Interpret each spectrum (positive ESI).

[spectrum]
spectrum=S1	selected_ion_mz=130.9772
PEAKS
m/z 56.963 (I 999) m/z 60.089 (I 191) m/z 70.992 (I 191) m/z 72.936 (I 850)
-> Reads as inorganic or metal-containing ion. Estimated probability 0.65. tR 22.0 min. Energy setting: 20.

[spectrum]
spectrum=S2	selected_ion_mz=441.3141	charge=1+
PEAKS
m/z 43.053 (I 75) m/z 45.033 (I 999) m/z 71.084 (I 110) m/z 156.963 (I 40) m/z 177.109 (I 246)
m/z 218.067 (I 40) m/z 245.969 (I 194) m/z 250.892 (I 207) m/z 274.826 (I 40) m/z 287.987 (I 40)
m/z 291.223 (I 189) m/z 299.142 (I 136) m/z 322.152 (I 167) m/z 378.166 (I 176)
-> Small ions: 71.084 C5H11+, 45.033 C2H5O+, 43.053 C3H7+. tR 22.0 min. Energy setting: 20.

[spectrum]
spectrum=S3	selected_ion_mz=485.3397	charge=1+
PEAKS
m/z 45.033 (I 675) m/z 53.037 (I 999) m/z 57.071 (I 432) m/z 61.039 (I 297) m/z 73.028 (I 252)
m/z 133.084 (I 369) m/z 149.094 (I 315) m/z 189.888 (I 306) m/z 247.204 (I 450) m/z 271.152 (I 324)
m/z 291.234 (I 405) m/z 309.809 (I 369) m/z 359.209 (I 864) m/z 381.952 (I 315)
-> Small ions: 73.028 C3H5O2+, 57.071 C4H9+, 45.033 C2H5O+. tR 22.1 min. Energy setting: 20.

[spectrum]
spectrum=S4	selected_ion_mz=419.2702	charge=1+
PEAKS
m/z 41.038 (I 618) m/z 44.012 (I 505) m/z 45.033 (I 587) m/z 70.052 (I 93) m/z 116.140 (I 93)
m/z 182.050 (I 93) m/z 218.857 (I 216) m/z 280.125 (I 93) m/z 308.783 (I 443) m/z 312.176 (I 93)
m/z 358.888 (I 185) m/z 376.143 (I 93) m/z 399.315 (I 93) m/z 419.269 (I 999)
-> Small ions: 45.033 C2H5O+, 41.038 C3H5+. tR 22.0 min. Energy setting: 20.

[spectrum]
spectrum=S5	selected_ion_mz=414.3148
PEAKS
m/z 43.053 (I 666)[C3H7+] m/z 45.032 (I 196)[C2H5O+] m/z 85.100 (I 842)[C6H13+] m/z 121.064 (I 666)[C8H9O+] m/z 129.969 (I 862)
m/z 140.078 (I 588) m/z 165.088 (I 901)[C10H13O2+] m/z 167.968 (I 176) m/z 172.862 (I 509) m/z 177.926 (I 176)
m/z 209.116 (I 627)[C12H17O3+] m/z 271.153 (I 999)[C14H23O5+ loss of C9H21N] m/z 292.872 (I 862) m/z 298.921 (I 450)
-> Ion formula probably C23H44NO5+. This ion alone may not settle the call. Estimated probability 0.67. tR 22.0 min. Energy setting: 20.

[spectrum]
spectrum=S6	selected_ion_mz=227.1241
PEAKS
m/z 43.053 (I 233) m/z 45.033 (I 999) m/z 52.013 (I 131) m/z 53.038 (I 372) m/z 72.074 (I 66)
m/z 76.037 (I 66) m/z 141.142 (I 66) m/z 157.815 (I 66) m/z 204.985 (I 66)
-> Formula candidates: C12H19O4+ 0.16. Small ions: 45.033 C2H5O+, 43.053 C3H7+. tR 22.0 min. Energy setting: 20.

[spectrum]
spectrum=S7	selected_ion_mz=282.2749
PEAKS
m/z 43.053 (I 125)[C3H7+] m/z 45.033 (I 999)[C2H5O+] m/z 55.936 (I 120) m/z 57.068 (I 341)[C4H9+] m/z 67.054 (I 191)[C5H7+]
m/z 71.068 (I 55) m/z 89.049 (I 45) m/z 97.098 (I 251) m/z 115.038 (I 45) m/z 133.084 (I 311)
m/z 142.121 (I 266)[C8H16NO+ loss of C10H20] m/z 159.828 (I 45) m/z 174.997 (I 251) m/z 245.226 (I 135)
-> Composition C18H36NO+; not identified further. A better scan would help confirm this. Estimated probability 0.91. tR 22.1 min. Energy setting: 20.

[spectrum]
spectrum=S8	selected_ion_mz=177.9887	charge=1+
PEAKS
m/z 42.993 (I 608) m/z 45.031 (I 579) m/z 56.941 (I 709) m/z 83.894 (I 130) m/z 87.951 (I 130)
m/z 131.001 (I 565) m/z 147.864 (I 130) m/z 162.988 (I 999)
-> Reads as inorganic or metal-containing ion. A better scan would help confirm this. Estimated probability 0.71. tR 22.0 min. Energy setting: 20.

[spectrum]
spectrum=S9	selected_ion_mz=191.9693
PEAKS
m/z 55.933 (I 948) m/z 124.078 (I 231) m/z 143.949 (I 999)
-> Reads as inorganic or metal-containing ion. A better scan would help confirm this. Estimated probability 0.78. tR 22.0 min. Energy setting: 20.

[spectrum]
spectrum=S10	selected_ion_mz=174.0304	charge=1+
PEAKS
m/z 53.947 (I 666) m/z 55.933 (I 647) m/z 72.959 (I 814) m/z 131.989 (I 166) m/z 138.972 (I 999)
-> Reads as inorganic or metal-containing ion. Estimated probability 0.65. The spectrum may be mixed. tR 22.1 min. Energy setting: 20.

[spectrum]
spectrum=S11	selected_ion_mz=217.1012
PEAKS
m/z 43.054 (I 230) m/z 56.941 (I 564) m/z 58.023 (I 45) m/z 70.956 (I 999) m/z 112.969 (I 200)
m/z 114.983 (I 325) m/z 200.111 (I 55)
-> Reads as inorganic or metal-containing ion. Estimated probability 0.80. tR 22.0 min. Energy setting: 20.

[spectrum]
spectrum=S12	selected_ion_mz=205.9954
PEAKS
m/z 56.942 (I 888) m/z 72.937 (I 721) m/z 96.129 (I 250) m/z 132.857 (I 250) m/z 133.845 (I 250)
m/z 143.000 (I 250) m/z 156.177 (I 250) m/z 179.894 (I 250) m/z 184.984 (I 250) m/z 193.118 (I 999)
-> Reads as inorganic or metal-containing ion. Estimated probability 0.65. tR 22.0 min. Energy setting: 20.

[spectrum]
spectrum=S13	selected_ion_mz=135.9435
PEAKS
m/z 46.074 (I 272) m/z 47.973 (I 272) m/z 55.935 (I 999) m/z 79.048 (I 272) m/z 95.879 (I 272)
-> Reads as inorganic or metal-containing ion. Estimated probability 0.65. tR 22.0 min. Energy setting: 20.

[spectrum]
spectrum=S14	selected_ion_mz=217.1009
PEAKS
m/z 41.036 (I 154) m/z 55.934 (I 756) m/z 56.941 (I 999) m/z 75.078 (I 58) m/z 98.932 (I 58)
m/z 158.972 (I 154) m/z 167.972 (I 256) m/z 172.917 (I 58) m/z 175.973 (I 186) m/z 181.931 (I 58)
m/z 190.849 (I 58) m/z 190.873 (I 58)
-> Reads as inorganic or metal-containing ion. A better scan would help confirm this. Estimated probability 0.78. tR 22.1 min. Energy setting: 20.

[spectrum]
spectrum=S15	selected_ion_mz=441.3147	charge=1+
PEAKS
m/z 43.058 (I 494) m/z 45.033 (I 752)[C2H5O+] m/z 46.063 (I 309) m/z 57.069 (I 999)[C4H9+] m/z 71.085 (I 587)[C5H11+]
m/z 73.027 (I 371)[C3H5O2+] m/z 122.064 (I 391) m/z 133.083 (I 206) m/z 133.093 (I 340) m/z 165.088 (I 762)
m/z 178.114 (I 206) m/z 248.832 (I 319) m/z 315.175 (I 844)[C16H27O6+ loss of C9H18] m/z 350.967 (I 319)
-> Ion formula probably C25H45O6+. A better scan would help confirm this. Estimated probability 0.73. tR 22.0 min. Energy setting: 20.
Possible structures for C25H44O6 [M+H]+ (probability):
- CCCCCCCCCc1ccc(OCCOCCOCCOCCOCCO)cc1 0.29
- something else 0.71

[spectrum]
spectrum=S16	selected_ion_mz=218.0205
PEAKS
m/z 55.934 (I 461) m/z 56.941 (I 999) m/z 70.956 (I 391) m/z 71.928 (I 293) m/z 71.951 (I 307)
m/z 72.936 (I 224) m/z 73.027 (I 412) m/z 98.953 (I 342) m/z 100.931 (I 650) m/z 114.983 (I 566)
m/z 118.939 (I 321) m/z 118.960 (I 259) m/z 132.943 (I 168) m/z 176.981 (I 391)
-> Reads as inorganic or metal-containing ion. Estimated probability 0.65. tR 22.0 min. Energy setting: 20.

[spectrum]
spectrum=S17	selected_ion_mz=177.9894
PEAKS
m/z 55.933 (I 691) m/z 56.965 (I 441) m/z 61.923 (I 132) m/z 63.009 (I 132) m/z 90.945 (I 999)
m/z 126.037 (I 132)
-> Reads as inorganic or metal-containing ion. Estimated probability 0.65. tR 22.1 min. Energy setting: 20.

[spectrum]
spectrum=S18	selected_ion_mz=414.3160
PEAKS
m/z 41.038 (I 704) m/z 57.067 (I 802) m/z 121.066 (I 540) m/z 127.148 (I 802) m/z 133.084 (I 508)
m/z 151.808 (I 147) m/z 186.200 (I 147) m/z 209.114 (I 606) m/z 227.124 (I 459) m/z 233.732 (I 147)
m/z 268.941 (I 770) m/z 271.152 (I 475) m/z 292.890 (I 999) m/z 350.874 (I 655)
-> Ion formula probably C23H44NO5+. This ion alone may not settle the call. Much of the strong signal is not assigned to this ion. tR 22.0 min. Energy setting: 20.

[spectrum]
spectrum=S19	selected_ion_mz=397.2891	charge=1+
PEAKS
m/z 43.053 (I 227)[C3H7+] m/z 45.033 (I 999)[C2H5O+] m/z 46.049 (I 196) m/z 53.004 (I 314)[C3HO+] m/z 57.069 (I 190)[C4H9+]
m/z 85.100 (I 283)[C6H13+] m/z 93.068 (I 175)[C7H9+] m/z 121.067 (I 242) m/z 158.974 (I 211) m/z 159.895 (I 155)
m/z 292.235 (I 288) m/z 304.342 (I 51) m/z 314.851 (I 160) m/z 337.020 (I 134)
-> Ion formula probably C23H41O5+. A better scan would help confirm this. Estimated probability 0.70. tR 22.1 min. Energy setting: 20.
Possible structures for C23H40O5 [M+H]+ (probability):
- Pimilprost, CCCCC(C)CC(O)C=CC1C(O)CC2CC(CCOCC(=O)OC)CC21 0.17
- something else 0.83

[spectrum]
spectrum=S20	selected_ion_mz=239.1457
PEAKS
m/z 41.038 (I 166)[C3H5+ loss of C7H18O6] m/z 45.032 (I 999)[C2H5O+ loss of C8H18O5] m/z 55.933 (I 387) m/z 55.944 (I 69) m/z 56.942 (I 123)
m/z 58.952 (I 67) m/z 91.033 (I 27) m/z 164.981 (I 166) m/z 175.869 (I 24) m/z 188.978 (I 29)
m/z 201.936 (I 67) m/z 206.953 (I 155) m/z 213.051 (I 24)
-> Ion C10H23O6+, likely [M+H]+ of C10H22O6; structure open. A better scan would help confirm this. Estimated probability 0.92. tR 22.1 min. Energy setting: 20.
Possible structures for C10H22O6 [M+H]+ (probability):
- pentaethylene glycol, OCCOCCOCCOCCOCCO 0.46
- something else 0.54

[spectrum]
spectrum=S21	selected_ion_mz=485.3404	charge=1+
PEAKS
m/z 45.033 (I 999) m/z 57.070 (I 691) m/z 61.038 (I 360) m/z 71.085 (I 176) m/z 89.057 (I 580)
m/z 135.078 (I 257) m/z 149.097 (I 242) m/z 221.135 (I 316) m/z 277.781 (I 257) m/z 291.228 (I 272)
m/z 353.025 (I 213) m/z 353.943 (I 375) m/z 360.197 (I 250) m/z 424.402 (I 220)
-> Small ions: 71.085 C5H11+, 57.070 C4H9+, 45.033 C2H5O+. tR 22.0 min. Energy setting: 20.

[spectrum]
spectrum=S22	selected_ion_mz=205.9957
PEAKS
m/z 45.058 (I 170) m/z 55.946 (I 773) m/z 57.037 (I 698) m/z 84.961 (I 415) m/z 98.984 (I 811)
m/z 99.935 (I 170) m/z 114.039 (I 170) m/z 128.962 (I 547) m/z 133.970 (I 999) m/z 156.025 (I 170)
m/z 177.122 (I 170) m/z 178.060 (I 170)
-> Reads as inorganic or metal-containing ion. Estimated probability 0.65. tR 22.0 min. Energy setting: 20.

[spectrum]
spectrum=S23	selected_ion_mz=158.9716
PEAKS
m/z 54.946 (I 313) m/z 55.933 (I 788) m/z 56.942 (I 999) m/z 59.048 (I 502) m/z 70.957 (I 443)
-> Reads as inorganic or metal-containing ion. A better scan would help confirm this. Estimated probability 0.78. tR 22.0 min. Energy setting: 20.

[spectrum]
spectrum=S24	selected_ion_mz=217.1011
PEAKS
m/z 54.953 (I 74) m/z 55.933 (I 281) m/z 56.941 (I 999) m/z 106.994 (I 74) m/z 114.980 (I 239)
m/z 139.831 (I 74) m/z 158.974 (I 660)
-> Reads as inorganic or metal-containing ion. Estimated probability 0.80. tR 22.1 min. Energy setting: 20.

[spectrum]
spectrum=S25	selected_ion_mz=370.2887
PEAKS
m/z 57.068 (I 574)[C4H9+] m/z 61.039 (I 426) m/z 71.086 (I 999)[C5H11+] m/z 85.099 (I 173)[C6H13+] m/z 123.115 (I 358)[C9H15+]
m/z 150.097 (I 284) m/z 165.091 (I 469)[C10H13O2+] m/z 183.100 (I 222)[C10H15O3+ loss of C11H25NO] m/z 189.161 (I 166)[C14H21+ loss of C7H19NO4] m/z 191.992 (I 185)
m/z 223.942 (I 253) m/z 227.124 (I 475)[C12H19O4+ loss of C9H21N] m/z 284.899 (I 166) m/z 345.186 (I 154)
-> Ion formula probably C21H40NO4+. A better scan would help confirm this. Estimated probability 0.78. tR 22.0 min. Energy setting: 20.

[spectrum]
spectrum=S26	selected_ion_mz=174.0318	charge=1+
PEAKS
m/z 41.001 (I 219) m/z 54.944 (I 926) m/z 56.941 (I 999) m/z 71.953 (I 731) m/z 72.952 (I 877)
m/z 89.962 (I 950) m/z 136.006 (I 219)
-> Ion formula probably C5H8N3O2S+. Much of the strong signal is not assigned to this ion. tR 22.1 min. Energy setting: 20.

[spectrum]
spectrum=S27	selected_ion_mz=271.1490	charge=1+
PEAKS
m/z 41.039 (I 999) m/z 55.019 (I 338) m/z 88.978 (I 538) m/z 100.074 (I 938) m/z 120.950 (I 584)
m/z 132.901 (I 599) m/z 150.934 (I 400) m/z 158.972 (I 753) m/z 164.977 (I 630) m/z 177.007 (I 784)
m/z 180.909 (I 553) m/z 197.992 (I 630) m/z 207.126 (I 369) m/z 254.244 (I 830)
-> Small ions: 55.019 C3H3O+, 41.039 C3H5+. tR 22.1 min. Energy setting: 20.

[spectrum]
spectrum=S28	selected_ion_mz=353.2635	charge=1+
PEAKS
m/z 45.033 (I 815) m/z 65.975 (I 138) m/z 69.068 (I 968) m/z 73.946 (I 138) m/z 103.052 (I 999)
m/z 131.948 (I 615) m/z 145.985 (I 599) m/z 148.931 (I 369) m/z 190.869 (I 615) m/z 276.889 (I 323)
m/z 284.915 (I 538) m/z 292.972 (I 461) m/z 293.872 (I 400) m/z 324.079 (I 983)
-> Ion formula probably C21H37O4+. This ion alone may not settle the call. Much of the strong signal is not assigned to this ion. tR 22.0 min. Energy setting: 20.

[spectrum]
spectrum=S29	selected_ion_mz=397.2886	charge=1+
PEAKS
m/z 43.017 (I 349)[C2H3O+] m/z 45.033 (I 964)[C2H5O+] m/z 51.022 (I 356)[C4H3+] m/z 57.071 (I 356)[C4H9+] m/z 61.039 (I 286)
m/z 71.084 (I 999)[C5H11+] m/z 73.027 (I 636)[C3H5O2+] m/z 109.972 (I 398) m/z 132.967 (I 182) m/z 143.856 (I 251)
m/z 156.887 (I 384) m/z 165.088 (I 580) m/z 247.203 (I 259)[C17H27O+ loss of C6H14O4] m/z 360.159 (I 182)
-> Ion formula probably C23H41O5+. A better scan would help confirm this. Estimated probability 0.70. tR 22.1 min. Energy setting: 20.
Possible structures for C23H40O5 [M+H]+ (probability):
- Pimilprost, CCCCC(C)CC(O)C=CC1C(O)CC2CC(CCOCC(=O)OC)CC21 0.17
- something else 0.83

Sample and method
Species: Homo sapiens
Instrument: Bruker TIMS tof MS
Sample metadata: material: urine; extract: FASP filtrate; chromatography: Reversed phase; Bruker Intensity Solo 1.8 C18-2 (2.1 × 100 mm 1.8 μm 90 Å); factor: Metabolite peak Area; sample source: Urine
Project: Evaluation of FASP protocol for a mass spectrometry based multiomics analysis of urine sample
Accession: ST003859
